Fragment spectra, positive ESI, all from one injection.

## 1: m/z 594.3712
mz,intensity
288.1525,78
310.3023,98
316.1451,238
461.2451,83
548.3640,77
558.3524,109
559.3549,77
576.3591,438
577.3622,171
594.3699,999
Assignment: Mass differences fit H2O to 576.3591, CH2O2 to 548.3640. Retention 611 s.

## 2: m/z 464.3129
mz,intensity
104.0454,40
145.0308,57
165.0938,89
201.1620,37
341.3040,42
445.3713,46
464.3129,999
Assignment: Composition C28H43NNaO3+; not identified further. Another ion of the same compound would help confirm this. Retention 615 s.

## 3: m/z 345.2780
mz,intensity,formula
105.0705,107,C8H9+
131.0848,142,C10H11+
133.1019,114,C10H13+
135.1174,65,C10H15+
161.1307,119,
163.1101,65,
175.1467,97,
203.1782,87,C15H23+
235.1687,93,C15H23O2+
345.2781,999,C23H37O2+ precursor
Assignment: Tentative composition C23H37O2+. Confidence 0.89. Retention 647 s.

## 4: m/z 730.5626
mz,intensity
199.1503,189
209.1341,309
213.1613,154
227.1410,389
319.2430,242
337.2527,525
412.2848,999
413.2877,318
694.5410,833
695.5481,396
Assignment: Mass differences fit 2 H2O to 694.5410. Retention 672 s.

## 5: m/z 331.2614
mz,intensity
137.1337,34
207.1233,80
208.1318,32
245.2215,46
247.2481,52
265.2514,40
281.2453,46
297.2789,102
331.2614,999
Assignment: Composition C20H36NaO2+; not identified further. Another ion of the same compound would help confirm this. Retention 674 s.

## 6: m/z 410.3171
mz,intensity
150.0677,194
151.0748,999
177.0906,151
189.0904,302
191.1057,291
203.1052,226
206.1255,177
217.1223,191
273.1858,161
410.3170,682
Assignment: Not annotated. Retention 679 s.

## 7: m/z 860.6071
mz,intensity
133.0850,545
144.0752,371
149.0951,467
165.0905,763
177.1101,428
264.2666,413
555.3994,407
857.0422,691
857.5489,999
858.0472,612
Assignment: No confident match or formula. Retention 684 s.

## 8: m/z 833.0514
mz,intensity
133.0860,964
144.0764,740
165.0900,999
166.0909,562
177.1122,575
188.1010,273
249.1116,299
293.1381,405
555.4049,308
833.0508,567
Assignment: By mass alone: 144.0764 C5H10N3O2+, 133.0860 C6H13O3+. Retention 687 s.

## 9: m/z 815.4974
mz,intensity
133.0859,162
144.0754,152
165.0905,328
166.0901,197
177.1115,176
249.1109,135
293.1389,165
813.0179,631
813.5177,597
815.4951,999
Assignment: By mass alone: 133.0859 C6H13O3+. Retention 687 s.

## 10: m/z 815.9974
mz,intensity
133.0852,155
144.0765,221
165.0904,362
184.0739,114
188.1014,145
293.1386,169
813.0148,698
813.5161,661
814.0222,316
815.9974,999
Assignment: No confident match or formula. Retention 688 s.

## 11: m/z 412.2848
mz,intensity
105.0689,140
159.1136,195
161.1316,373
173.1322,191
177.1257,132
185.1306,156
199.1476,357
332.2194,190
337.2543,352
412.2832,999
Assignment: Tentative composition C26H38NO3+. Retention 695 s.

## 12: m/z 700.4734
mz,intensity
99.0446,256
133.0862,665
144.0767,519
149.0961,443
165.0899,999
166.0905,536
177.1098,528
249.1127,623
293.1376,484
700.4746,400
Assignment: By mass alone: 149.0961 C10H13O+, 133.0862 C6H13O3+, 99.0446 C5H7O2+. Retention 698 s.

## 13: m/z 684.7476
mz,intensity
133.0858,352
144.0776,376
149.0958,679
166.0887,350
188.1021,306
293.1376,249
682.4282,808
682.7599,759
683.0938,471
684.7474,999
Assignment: No annotation. Retention 712 s.

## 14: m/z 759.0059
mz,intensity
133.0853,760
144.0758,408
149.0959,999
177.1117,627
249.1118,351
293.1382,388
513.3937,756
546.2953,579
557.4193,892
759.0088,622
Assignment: By mass alone: 144.0758 C5H10N3O2+. Retention 727 s.

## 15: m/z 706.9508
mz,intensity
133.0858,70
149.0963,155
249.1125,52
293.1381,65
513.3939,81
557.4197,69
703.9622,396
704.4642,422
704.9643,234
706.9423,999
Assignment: By mass alone: 149.0963 C10H13O+. Retention 732 s.

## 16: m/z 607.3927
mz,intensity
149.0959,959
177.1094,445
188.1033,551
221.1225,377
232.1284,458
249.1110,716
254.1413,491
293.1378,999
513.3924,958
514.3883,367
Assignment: Not annotated. Retention 739 s.

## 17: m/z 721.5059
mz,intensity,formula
439.2036,361,C26H32O4P+
495.2645,999,C30H40O4P+
496.2715,348,C30H41O4P+•
551.3302,445,C34H48O4P+
552.3323,209,
607.3893,231,C38H56O4P+
663.4513,742,C42H64O4P+ (C2H6N2 lost)
664.4565,511,C42H65O4P+•
685.4387,271,
721.5029,135,C44H70N2O4P+ precursor
Assignment: Tentative composition C44H70N2O4P+. Another ion of the same compound would help confirm this. Confidence 0.79. Retention 744 s.

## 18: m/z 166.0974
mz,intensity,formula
107.0584,49,
124.0872,999,C6H10N3+ (C2H2O lost)
125.0813,78,
148.0855,169,
164.1226,84,
166.0986,300,C8H12N3O+ precursor
Assignment: Tentative composition C8H12N3O+. This spectrum alone may not be enough to confirm it. Confidence 0.70. Retention 806 s.
Possible structures for C8H11N3O [M+H]+ (probability): 0.05 CC(=O)Nc1ccc(C)c(N)n1 (in silico); 0.05 N-(2,4-diaminophenyl)acetamide, CC(=O)Nc1ccc(N)cc1N; 0.03 CC(=O)Nc1nc(N)ccc1C (in silico); 0.03 CC(=O)Nc1cc(C)cc(N)n1 (in silico); 0.84 not listed

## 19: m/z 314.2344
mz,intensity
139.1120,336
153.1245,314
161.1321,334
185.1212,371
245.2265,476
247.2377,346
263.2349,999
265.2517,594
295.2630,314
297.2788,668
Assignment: By mass alone: 139.1120 C9H15O+. Retention 867 s.

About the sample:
Species: Homo sapiens
Mass spectrometer: maXis
Study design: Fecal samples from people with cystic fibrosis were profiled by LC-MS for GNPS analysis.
Material: feces
Clinical group: cystic fibrosis
Dataset: CF Fecal study
